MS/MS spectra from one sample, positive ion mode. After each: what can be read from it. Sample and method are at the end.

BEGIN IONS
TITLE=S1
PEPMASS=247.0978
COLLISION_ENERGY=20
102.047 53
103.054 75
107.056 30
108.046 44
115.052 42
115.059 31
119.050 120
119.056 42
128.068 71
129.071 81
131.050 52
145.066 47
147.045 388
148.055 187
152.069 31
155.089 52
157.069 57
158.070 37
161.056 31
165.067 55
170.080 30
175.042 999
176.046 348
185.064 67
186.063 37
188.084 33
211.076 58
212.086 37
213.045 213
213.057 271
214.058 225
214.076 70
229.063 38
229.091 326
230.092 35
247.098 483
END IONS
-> The ion is C14H15O4+. This scan alone may not settle the call. Some main peaks are unassigned, so the spectrum may be mixed. RT = 17 s

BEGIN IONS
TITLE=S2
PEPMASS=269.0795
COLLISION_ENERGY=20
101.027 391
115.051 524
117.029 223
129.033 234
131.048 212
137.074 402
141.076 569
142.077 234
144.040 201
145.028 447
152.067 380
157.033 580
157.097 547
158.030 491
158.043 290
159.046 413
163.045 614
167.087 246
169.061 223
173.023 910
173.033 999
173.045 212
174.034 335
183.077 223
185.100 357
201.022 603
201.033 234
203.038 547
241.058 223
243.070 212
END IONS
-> The ion is C16H13O4+. This scan alone may not settle the call. Some main peaks are unassigned, so the spectrum may be mixed. RT = 18 s

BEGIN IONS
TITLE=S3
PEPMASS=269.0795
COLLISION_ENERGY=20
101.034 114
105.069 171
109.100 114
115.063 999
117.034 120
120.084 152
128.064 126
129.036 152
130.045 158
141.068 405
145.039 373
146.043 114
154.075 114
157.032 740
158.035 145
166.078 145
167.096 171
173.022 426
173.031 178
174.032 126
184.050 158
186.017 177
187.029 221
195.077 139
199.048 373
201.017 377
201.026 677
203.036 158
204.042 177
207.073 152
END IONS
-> The ion is C16H13O4+. This scan alone may not settle the call. Some main peaks are unassigned, so the spectrum may be mixed. RT = 18 s

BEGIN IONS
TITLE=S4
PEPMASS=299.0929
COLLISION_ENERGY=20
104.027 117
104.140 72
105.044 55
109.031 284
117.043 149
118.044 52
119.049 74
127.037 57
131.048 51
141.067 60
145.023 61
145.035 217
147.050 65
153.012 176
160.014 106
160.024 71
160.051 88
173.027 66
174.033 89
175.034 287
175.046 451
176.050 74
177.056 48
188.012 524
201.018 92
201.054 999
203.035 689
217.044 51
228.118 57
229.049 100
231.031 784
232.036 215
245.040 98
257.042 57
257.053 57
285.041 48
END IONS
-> Tentative composition C17H15O5+. Likely class: Coumarins and derivatives. RT = 19 s.
Assigned peaks: 119.049 = C8H7O+ (C9H8O4 lost) | 177.056 = C10H9O3+ (C7H6O2 lost) | 201.054 = C12H9O3+ (C5H6O2 lost) | 203.035 = C11H7O4+ (C6H8O lost) | 229.049 = C13H9O4+ (C4H6O lost) | 231.031 = C12H7O5+ (C5H8 lost)

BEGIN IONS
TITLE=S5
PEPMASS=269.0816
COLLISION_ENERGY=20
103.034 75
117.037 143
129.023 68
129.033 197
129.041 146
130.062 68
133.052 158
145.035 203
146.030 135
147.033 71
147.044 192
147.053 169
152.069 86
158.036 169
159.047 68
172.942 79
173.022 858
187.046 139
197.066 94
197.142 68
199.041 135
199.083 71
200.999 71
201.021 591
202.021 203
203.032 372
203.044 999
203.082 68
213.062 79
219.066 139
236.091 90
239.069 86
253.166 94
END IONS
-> The ion is C16H13O4+. This scan alone may not settle the call. RT = 19 s

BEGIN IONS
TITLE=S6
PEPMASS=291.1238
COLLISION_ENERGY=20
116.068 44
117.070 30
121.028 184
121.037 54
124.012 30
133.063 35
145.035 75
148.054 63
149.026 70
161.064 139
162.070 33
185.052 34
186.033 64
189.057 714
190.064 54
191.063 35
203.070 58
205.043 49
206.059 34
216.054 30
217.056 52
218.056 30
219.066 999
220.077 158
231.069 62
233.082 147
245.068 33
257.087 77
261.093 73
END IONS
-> Tentative composition C16H19O5+. RT = 22 s.
Assigned peaks: 121.028 = C7H5O2+ (C9H14O3 lost) | 149.026 = C8H5O3+ (C8H14O2 lost) | 189.057 = C11H9O3+ (C5H10O2 lost) | 203.070 = C12H11O3+ (C4H8O2 lost) | 219.066 = C12H11O4+ (C4H8O lost) | 233.082 = C13H13O4+ (C3H6O lost)

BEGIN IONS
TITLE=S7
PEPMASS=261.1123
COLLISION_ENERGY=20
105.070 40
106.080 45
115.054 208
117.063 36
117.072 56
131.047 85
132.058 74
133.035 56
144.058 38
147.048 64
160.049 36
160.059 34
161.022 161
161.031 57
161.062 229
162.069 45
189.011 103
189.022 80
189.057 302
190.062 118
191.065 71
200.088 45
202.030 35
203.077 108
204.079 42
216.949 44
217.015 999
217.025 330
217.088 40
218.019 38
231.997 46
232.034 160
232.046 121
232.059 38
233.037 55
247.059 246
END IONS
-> Tentative composition C15H17O4+. Some main peaks are unassigned, so the spectrum may be mixed. RT = 22 s

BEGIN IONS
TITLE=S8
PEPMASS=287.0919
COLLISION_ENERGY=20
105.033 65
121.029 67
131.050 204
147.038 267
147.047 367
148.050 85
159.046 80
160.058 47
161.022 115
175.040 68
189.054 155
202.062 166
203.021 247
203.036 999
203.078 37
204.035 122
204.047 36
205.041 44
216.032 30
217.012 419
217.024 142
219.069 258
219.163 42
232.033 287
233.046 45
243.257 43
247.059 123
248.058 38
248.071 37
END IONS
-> Tentative composition C16H15O5+. RT = 23 s

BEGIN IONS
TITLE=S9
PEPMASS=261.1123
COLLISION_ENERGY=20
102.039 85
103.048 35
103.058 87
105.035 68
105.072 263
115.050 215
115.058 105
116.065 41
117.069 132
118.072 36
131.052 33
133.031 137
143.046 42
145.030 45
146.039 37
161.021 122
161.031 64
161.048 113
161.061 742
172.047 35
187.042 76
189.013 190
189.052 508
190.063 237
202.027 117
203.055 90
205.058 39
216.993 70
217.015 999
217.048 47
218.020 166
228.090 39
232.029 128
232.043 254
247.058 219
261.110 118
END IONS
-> Tentative composition C15H17O4+. Some main peaks are unassigned, so the spectrum may be mixed. RT = 23 s

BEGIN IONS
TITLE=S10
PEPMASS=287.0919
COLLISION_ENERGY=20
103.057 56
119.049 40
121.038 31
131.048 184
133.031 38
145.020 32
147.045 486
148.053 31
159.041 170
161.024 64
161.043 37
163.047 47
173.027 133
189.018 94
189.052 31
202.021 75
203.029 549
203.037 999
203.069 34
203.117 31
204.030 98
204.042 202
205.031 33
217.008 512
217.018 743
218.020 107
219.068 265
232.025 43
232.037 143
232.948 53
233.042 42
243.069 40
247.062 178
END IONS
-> Tentative composition C16H15O5+. Some main peaks are unassigned, so the spectrum may be mixed. RT = 24 s

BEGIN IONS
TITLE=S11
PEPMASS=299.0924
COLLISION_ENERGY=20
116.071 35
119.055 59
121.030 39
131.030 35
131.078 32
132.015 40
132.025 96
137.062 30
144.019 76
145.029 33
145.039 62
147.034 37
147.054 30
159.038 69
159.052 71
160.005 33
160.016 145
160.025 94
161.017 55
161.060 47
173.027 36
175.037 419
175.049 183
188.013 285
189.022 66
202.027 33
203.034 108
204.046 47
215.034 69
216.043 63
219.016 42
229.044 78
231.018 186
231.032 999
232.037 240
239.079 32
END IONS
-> Tentative composition C17H15O5+. Some main peaks are unassigned, so the spectrum may be mixed. RT = 24 s

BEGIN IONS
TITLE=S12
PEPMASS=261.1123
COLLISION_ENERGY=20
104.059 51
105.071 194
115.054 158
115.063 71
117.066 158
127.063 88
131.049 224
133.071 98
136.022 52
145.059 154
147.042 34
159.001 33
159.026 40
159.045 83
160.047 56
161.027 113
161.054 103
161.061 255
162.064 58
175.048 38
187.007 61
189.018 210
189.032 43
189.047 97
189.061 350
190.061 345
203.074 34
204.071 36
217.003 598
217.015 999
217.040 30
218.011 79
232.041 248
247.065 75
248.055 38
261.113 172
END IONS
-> Tentative composition C15H17O4+. This scan alone may not settle the call. Some main peaks are unassigned, so the spectrum may be mixed. RT = 24 s

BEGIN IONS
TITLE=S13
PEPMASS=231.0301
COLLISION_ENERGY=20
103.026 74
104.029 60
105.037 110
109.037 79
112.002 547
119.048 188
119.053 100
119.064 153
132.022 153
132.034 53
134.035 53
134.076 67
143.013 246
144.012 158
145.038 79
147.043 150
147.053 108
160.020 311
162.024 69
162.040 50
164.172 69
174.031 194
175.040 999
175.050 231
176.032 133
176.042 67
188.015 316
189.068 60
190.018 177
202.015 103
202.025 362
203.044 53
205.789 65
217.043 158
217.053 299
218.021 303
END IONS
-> Tentative composition C12H7O5+. Possibly formed in the source. Some main peaks are unassigned, so the spectrum may be mixed. RT = 24 s

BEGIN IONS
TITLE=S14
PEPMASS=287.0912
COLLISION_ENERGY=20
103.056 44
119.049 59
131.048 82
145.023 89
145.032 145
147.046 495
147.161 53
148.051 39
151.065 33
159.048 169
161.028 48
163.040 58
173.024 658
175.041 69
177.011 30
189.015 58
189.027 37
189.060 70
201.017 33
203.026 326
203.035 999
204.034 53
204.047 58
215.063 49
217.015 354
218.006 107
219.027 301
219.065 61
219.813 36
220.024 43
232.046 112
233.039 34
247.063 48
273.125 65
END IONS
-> Ion C16H15O5+, likely [M+H]+ of C16H14O5; structure open. RT = 25 s.
Assigned peaks: 103.056 = C8H7+ (C8H8O5 lost) | 119.049 = C8H7O+ (C8H8O4 lost) | 131.048 = C9H7O+ (C7H8O4 lost) | 147.046 = C9H7O2+ (C7H8O3 lost) | 163.040 = C9H7O3+ (C7H8O2 lost) | 175.041 = C10H7O3+ (C6H8O2 lost) | 203.035 = C11H7O4+ (C5H8O lost) | 219.065 = C12H11O4+ (C4H4O lost) | 247.063 = C13H11O5+ (C3H4 lost)

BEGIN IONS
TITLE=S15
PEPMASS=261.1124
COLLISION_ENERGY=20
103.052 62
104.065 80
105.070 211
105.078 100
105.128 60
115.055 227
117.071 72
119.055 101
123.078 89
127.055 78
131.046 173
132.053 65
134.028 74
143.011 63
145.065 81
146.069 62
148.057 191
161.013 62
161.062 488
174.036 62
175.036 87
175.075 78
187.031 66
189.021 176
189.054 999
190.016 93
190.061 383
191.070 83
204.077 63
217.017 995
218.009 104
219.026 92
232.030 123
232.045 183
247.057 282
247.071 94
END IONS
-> Tentative composition C15H17O4+. RT = 25 s

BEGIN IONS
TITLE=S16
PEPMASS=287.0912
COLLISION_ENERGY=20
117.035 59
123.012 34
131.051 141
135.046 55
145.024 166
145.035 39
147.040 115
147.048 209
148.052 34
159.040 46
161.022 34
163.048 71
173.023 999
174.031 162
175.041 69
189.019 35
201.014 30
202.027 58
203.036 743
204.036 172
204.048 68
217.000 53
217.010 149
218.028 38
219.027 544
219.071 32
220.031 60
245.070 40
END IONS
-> Ion C16H15O5+, likely [M+H]+ of C16H14O5; structure open. Likely class: Coumarins and derivatives. RT = 26 s.
Chance of each structure for C16H14O5 [M+H]+: Heraclenin, CC1(C)OC1COc1c2occc2cc2ccc(=O)oc12, p=14% | HY-N3480, C=C(C)C(O)COc1c2occc2cc2ccc(=O)oc12, p=8% | Pabulenol, C=C(C)C(O)COc1c2ccoc2cc2oc(=O)ccc12, p=7% | 9-(2-hydroxy-3-methylbut-2-enoxy)furo[3,2-g]chromen-7-one, CC(C)=C(O)COc1c2occc2cc2ccc(=O)oc12, p=4% | none of these, p=67%
Assigned peaks: 117.035 = C8H5O+ (C8H10O4 lost) | 131.051 = C9H7O+ (C7H8O4 lost) | 175.041 = C10H7O3+ (C6H8O2 lost) | 203.036 = C11H7O4+ (C5H8O lost)

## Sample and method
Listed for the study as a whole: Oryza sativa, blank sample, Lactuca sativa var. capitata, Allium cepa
Acquired on: Waters Xevo G2 Q-Tof
Sample metadata: tissue: flower bud, flower; organism: Glehnia littoralis
Dataset: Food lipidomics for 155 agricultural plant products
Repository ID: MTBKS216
